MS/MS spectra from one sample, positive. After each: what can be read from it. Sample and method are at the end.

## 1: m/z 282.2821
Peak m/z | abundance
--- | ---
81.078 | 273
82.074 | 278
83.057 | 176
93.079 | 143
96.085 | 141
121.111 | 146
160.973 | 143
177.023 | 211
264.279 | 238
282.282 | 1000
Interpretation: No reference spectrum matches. No confident formula. RT = 2.8 min

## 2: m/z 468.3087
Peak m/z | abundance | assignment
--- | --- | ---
86.104 | 875 | 
87.109 | 48 | 
98.991 | 95 | 
104.114 | 467 | 
105.117 | 53 | 
125.005 | 546 | 
181.030 | 47 | 
184.077 | 1000 | C12H10NO+
185.078 | 108 | 
468.310 | 127 | C22H47NO7P+ (precursor)
Interpretation: Tentative composition C22H47NO7P+. Likely class: Glycerophospholipids. RT = 2.8 min

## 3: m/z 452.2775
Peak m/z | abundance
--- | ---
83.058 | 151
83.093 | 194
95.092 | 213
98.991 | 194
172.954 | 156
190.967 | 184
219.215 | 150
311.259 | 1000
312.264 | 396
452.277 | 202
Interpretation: Tentative composition C21H43NO7P+. RT = 2.8 min

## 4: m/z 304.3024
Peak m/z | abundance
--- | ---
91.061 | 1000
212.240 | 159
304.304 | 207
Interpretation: Tentative composition C21H38N+. Some main peaks are unassigned, so the spectrum may be mixed. RT = 2.9 min

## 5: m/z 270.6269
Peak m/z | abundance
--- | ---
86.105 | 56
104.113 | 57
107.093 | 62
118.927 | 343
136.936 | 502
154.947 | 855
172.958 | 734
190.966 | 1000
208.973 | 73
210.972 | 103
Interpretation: Reads as inorganic or metal-containing ion. RT = 2.9 min

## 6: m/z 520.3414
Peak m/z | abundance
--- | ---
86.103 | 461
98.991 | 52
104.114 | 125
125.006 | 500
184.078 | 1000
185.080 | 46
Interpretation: Tentative composition C26H51NO7P+. The call may need more than this one scan. Some main peaks are unassigned, so the spectrum may be mixed. RT = 2.9 min

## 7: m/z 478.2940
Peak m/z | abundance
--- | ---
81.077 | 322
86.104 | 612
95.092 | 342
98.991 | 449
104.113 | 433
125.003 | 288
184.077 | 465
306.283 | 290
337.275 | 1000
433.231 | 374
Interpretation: Tentative composition C23H45NO7P+. RT = 3.0 min

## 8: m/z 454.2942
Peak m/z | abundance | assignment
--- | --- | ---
79.060 | 107 | 
81.078 | 131 | 
85.107 | 208 | 
98.990 | 216 | 
172.956 | 173 | 
184.077 | 149 | C12H10NO+
229.000 | 121 | 
282.280 | 292 | C18H36NO+ loss of C3H9O6P
313.276 | 1000 | C19H37O3+ loss of C2H8NO4P
314.278 | 226 | 
Interpretation: Tentative composition C21H45NO7P+. Likely class: Glycerophospholipids. RT = 3.0 min

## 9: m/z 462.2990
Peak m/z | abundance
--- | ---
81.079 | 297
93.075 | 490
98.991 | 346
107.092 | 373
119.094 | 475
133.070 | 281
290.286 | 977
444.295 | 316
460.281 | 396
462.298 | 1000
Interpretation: Tentative composition C23H45NO6P+. Another ion of the same compound would help confirm this. RT = 3.0 min

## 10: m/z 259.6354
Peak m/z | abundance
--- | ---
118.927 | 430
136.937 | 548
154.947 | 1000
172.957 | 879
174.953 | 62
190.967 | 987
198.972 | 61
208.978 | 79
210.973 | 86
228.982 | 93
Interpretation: Reads as inorganic or metal-containing ion. RT = 3.0 min

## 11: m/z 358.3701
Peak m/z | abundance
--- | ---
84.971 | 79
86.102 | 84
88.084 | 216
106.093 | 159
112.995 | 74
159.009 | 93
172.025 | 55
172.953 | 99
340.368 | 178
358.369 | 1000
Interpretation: Tentative composition C22H48NO2+. This scan alone may not settle the call. RT = 3.1 min

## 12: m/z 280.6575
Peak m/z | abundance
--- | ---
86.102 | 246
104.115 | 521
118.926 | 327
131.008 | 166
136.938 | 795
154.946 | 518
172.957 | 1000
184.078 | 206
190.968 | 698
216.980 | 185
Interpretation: Reads as inorganic or metal-containing ion. This scan alone may not settle the call. RT = 3.1 min

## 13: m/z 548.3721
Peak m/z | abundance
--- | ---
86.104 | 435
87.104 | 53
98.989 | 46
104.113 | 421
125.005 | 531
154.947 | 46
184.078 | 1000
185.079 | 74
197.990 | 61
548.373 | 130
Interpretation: Tentatively the lipid LPC 20:2 (C28H54NO7P, [M+H]+). Some main peaks are unassigned, so the spectrum may be mixed. RT = 3.1 min

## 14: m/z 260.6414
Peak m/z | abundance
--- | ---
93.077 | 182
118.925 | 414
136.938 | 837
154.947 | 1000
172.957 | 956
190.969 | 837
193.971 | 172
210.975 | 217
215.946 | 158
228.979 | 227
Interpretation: Reads as inorganic or metal-containing ion. This scan alone may not settle the call. RT = 3.2 min

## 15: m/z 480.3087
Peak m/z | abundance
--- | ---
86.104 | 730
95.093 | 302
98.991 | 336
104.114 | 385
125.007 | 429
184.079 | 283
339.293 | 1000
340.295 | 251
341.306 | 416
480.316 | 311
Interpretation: Tentative composition C23H47NO7P+. RT = 3.2 min

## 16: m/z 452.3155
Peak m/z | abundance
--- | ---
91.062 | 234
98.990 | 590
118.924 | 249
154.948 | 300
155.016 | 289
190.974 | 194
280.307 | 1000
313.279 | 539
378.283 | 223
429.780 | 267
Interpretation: Tentative composition C22H47NO6P+. This scan alone may not settle the call. RT = 3.2 min

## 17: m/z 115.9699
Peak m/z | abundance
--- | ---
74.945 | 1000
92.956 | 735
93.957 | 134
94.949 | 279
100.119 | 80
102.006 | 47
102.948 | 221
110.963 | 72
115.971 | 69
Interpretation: Reads as inorganic or metal-containing ion. RT = 3.4 min

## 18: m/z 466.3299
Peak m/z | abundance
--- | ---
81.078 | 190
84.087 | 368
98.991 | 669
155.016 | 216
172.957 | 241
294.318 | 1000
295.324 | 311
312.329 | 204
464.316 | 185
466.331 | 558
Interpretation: Likely the lipid LPE O-18:1 (C23H48NO6P, [M+H]+). RT = 3.4 min

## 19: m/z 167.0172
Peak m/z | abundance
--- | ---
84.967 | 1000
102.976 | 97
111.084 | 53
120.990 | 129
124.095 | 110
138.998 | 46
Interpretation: Reads as inorganic or metal-containing ion. RT = 3.4 min

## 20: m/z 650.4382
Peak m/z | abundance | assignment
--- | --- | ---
86.104 | 338 | 
125.006 | 182 | 
184.078 | 1000 | C12H10NO+
185.080 | 54 | 
650.434 | 44 | 
Interpretation: Tentative composition C33H65NO9P+. RT = 3.5 min

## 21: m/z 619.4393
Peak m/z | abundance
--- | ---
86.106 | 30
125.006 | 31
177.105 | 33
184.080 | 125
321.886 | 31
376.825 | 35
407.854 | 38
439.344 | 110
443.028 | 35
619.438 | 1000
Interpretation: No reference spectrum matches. No confident formula. RT = 3.6 min

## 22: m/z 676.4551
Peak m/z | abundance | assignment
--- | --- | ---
79.063 | 63 | 
86.103 | 211 | 
125.006 | 253 | 
184.078 | 1000 | C12H10NO+
185.082 | 52 | 
341.306 | 73 | C21H41O3+
Interpretation: Tentative composition C35H67NO9P+. RT = 3.6 min

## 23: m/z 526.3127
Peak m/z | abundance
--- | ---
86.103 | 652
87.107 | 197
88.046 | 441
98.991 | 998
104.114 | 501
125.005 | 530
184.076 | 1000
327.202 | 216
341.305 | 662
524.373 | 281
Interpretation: Tentative composition C24H49NO9P+. Some main peaks are unassigned, so the spectrum may be mixed. RT = 3.6 min

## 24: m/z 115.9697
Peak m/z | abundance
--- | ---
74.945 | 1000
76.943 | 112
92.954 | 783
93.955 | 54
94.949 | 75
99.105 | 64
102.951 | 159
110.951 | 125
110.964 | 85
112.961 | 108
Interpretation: Reads as inorganic or metal-containing ion. RT = 3.9 min

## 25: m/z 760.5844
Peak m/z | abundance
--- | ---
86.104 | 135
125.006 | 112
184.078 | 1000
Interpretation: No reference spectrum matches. No confident formula. RT = 4.0 min

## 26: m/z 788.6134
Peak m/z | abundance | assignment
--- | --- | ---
86.103 | 299 | 
125.005 | 178 | 
184.078 | 1000 | C12H10NO+
185.080 | 66 | 
Interpretation: Likely the lipid PC 36:1 (C44H86NO8P, [M+H]+). This scan alone may not settle the call. RT = 4.2 min

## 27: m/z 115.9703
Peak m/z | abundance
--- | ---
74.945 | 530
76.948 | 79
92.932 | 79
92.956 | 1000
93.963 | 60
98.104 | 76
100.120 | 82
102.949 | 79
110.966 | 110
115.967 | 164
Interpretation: Reads as inorganic or metal-containing ion. RT = 4.5 min

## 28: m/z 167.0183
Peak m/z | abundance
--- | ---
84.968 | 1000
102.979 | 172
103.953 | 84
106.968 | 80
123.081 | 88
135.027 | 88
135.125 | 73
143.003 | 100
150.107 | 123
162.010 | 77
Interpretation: Reads as inorganic or metal-containing ion. This scan alone may not settle the call. RT = 4.5 min

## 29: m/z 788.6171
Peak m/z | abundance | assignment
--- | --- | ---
86.103 | 190 | 
125.006 | 166 | 
184.078 | 1000 | C12H10NO+
185.081 | 53 | 
Interpretation: Likely the lipid PC 36:1 (C44H86NO8P, [M+H]+). RT = 4.7 min

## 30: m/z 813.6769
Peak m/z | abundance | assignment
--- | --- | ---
86.103 | 221 | 
125.006 | 158 | 
184.077 | 1000 | C12H10NO+
185.081 | 41 | 
Interpretation: Tentative composition C47H94N2O6P+. This scan alone may not settle the call. RT = 4.8 min

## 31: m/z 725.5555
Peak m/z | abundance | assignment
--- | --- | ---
86.103 | 393 | 
125.005 | 240 | 
184.078 | 1000 | C12H10NO+
185.079 | 98 | 
186.085 | 74 | 
542.492 | 151 | 
543.500 | 71 | 
666.488 | 109 | C38H69NO6P+ loss of C3H9N
667.477 | 66 | 
725.560 | 86 | C41H78N2O6P+ (precursor)
Interpretation: Tentative composition C41H78N2O6P+. RT = 5.0 min

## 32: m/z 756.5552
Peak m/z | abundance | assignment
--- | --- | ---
86.104 | 283 | 
125.005 | 194 | 
184.078 | 1000 | C12H10NO+
185.078 | 53 | 
Interpretation: Ion C42H79NO8P+, likely [M+H]+ of C42H78NO8P; structure open. Likely class: Glycerophospholipids. This scan alone may not settle the call. RT = 5.3 min

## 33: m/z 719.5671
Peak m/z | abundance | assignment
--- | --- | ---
86.104 | 294 | 
125.005 | 220 | 
184.078 | 1000 | C12H10NO+
185.080 | 49 | 
Interpretation: Tentative composition C39H80N2O7P+. This scan alone may not settle the call. RT = 5.3 min

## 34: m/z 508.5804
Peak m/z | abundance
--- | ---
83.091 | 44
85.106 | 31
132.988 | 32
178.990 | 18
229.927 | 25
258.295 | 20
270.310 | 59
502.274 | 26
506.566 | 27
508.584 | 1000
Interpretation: Tentative composition C35H74N+. This scan alone may not settle the call. RT = 5.3 min

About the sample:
Organism or sample type: Mus musculus
Instrument: impact
Treatment: uninfected control
Material: ear tissue, lesion-adjacent edge or matched edge
Extract: organic (dichloromethane:methanol 3:1)
Time: 8 weeks post-infection
Project: Leishmania major ear infection Apr 2017
Tags: cutaneous leishmaniasis, ear
Accession: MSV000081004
